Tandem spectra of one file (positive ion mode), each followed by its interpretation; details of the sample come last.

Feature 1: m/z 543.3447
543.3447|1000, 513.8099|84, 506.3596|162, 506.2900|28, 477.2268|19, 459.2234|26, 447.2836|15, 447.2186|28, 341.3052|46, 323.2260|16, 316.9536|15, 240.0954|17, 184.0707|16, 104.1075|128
Low-mass fragments fit 104.1075 C5H14NO+. Commonly read as 104.1075 (choline), though other structures fit. Formula: undetermined. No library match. tR 140 s.

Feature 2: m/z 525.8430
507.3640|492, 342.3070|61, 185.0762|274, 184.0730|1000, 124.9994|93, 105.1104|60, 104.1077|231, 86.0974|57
Low-mass fragments fit 104.1077 C5H14NO+, 86.0974 C5H12N+. Commonly read as 104.1077 (choline), though other structures fit. Formula: undetermined. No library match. tR 144 s.

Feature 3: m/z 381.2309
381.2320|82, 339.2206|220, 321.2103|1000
Losses from the precursor: C2H2O to 339.2206, C2H4O2 to 321.2103. Formula candidates: C18H37O6S+ (score 0.13, explains 78%). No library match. tR 148 s.

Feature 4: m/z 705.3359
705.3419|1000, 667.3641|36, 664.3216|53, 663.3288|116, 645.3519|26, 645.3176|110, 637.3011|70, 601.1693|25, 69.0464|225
Losses from the precursor: C2H2O to 663.3288, C2H4O2 to 645.3176. Formula: undetermined. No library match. tR 158 s.

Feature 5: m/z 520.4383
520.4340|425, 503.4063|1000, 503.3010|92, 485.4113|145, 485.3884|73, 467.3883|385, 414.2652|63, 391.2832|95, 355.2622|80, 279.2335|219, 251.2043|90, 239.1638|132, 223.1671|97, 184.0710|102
Formula candidates: C32H58NO4+ (score 0.26, explains 54%). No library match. tR 175 s.

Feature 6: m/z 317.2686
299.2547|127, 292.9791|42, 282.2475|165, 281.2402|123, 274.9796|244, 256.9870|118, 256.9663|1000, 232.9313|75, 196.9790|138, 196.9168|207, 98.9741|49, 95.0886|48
C18H37O4+; most likely C18H36O4 as [M+H]+. No structure assigned. Much of the strong signal is not assigned to this ion. tR 186 s.

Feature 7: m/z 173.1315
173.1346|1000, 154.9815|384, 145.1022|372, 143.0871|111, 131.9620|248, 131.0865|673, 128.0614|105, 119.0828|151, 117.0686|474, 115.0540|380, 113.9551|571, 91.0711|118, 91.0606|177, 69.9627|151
Losses from the precursor: C4H8 to 117.0686. Low-mass fragments fit 131.0865 C10H11+, 115.0540 C9H7+. Formula: undetermined. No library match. tR 198 s.

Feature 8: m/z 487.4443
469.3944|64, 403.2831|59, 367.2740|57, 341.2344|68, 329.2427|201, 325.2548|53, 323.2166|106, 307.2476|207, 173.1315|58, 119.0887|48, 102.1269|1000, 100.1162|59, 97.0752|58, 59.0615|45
Low-mass fragments fit 102.1269 C6H16N+, 97.0752 C5H9N2+. Formula: undetermined. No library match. tR 199 s.

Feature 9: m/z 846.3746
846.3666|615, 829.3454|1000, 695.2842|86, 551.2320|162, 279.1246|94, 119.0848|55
Losses from the precursor: NH3 to 829.3454. Low-mass fragments fit 119.0848 C9H11+. Formula: undetermined. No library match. tR 200 s.

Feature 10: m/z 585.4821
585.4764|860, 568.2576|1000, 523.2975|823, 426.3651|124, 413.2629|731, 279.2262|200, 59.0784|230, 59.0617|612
Composition C33H65N2O6+; not identified further. Another ion of the same compound would help confirm this. tR 210 s.

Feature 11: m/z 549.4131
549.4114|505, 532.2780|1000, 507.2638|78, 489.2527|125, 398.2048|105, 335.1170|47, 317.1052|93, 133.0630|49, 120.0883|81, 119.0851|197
Ion formula probably C31H58NaO6+. Much of the strong signal is not assigned to this ion. tR 213 s.

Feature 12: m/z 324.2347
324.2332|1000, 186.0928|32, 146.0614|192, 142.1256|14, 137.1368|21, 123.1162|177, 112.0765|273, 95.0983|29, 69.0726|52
Low-mass fragments fit 123.1162 C9H15+, 112.0765 C6H10NO+. Formula: undetermined. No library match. tR 214 s.

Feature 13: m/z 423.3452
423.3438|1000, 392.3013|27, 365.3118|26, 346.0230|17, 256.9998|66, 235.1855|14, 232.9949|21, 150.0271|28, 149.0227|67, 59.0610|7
Composition C24H48NaO4+; not identified further. Another ion of the same compound would help confirm this. tR 222 s.

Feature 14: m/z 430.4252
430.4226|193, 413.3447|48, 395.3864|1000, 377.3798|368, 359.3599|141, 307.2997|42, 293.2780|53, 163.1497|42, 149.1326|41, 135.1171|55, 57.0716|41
Low-mass fragments fit 135.1171 C10H15+. Formula candidates: C26H56NO3+ (score 0.49, explains 42%). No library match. tR 224 s.

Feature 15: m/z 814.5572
814.5556|1000 C44H81NO10P+ (precursor), 796.5506|200 C44H79NO9P+ loss of H2O, 778.5481|24, 778.5167|14, 714.4661|11 C38H69NO9P+, 413.2568|11, 184.0724|153 C5H15NO4P+
Ion formula probably C44H81NO10P+. Likely class: Glycerophospholipids. tR 228 s.

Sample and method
Run type: pooled QC
Method: positive mode
Dataset: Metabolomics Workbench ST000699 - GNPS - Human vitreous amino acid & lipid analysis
Tags: Metabolomics Workbench, ST000699, MS analysis
